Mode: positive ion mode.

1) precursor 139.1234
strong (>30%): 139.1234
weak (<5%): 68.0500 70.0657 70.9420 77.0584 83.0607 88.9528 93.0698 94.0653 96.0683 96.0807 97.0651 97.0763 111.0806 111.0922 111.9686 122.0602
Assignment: Best ion formula, uncertain: C8H15N2+. Retention time: 1.3 min.
Possible structures (probability): C4mim, CCCCn1cc[n+](C)c1 as [M]+, p=0.10; 1-methyl-5-(2-methylpropyl)imidazole, CC(C)Cc1cncn1C as [M+H]+, p=0.05; something else, p=0.85
Annotated peaks: 139.1234 C8H15N2+ precursor; 111.0922 C6H11N2+ (loss of C2H4); 97.0763 C5H9N2+ (loss of C3H6); 96.0807 C6H10N+ (loss of C2H5N); 94.0653 C6H8N+ (loss of C2H7N); 93.0698 C7H9+ (loss of CH6N2); 83.0607 C4H7N2+ (loss of C4H8); 70.0657 C4H8N+ (loss of C4H7N); 68.0500 C4H6N+ (loss of C4H9N)

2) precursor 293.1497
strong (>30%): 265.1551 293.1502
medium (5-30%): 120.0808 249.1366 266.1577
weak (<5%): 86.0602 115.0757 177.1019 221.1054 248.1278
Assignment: Mass differences fit CO to 265.1551. Formula candidates: C15H21N2O4+ (73% of fragment height). Top candidate: [M+H]+ of C15H20N2O4. Under C15H21N2O4+: assigned ions: 265.1551 C14H21N2O3+, 177.1019 C10H13N2O+, 120.0808 C8H10N+, 115.0757 C6H11O2+. Retention time: 1.4 min.

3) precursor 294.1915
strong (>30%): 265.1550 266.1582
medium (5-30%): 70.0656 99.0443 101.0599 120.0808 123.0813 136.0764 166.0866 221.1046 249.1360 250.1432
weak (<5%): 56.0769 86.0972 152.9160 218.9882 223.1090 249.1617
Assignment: Small ions: 101.0599 C5H9O2+, 70.0656 C4H8N+. Retention time: 1.4 min.

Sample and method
Organism: Homo sapiens
Acquired on: Q Exactive
Treatment: peroxymonosulfate bleaching
Material: tooth crown (enamel and dentin)
Method: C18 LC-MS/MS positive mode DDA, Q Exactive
Data set: phase 3 300 human teeth samples
Tags: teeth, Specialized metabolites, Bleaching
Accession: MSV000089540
